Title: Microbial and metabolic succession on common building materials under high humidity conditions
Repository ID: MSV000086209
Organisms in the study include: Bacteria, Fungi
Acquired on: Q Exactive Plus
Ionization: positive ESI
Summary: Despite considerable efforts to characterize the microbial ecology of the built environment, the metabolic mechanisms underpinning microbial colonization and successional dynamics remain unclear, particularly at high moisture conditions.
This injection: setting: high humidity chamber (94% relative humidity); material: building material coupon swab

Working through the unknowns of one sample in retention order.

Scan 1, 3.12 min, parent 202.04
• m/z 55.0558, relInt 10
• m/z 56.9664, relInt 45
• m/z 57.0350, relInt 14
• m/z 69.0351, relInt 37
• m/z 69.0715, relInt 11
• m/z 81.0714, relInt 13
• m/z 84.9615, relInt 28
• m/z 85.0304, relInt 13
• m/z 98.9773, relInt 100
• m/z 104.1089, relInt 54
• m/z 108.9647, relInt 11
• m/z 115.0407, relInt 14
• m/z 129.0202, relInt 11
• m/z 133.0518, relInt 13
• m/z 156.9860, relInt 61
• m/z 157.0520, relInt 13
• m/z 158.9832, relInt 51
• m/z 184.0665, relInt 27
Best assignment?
Likely inorganic or metal-containing ion. A better scan would help confirm this.

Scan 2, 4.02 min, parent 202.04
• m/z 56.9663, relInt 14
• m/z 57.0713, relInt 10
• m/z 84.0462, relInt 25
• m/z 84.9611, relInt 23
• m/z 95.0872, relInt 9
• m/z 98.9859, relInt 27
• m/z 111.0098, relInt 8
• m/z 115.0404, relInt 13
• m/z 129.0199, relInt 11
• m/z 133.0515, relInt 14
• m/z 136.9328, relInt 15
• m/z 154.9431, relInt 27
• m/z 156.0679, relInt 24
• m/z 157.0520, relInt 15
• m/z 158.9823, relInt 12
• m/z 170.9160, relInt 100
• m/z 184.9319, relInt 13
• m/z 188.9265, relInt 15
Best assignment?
Likely inorganic or metal-containing ion. A better scan would help confirm this.

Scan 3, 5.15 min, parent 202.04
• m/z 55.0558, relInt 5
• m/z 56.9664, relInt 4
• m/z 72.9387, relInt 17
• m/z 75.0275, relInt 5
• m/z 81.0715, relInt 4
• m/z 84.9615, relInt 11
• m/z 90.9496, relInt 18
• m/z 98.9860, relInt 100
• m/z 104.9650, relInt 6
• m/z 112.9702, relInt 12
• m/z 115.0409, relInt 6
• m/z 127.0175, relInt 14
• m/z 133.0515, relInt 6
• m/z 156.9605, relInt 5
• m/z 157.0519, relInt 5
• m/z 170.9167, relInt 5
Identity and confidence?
Likely inorganic or metal-containing ion. A better scan would help confirm this.

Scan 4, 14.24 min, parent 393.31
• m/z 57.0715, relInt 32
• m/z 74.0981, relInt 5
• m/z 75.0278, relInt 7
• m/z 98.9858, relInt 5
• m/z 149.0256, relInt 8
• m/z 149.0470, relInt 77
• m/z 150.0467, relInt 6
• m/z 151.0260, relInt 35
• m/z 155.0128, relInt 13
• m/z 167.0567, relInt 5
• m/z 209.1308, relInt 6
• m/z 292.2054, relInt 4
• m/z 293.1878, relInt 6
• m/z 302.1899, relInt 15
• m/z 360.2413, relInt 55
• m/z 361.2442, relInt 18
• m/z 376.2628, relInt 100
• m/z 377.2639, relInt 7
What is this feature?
Likely siloxane background ion. A better scan would help confirm this.
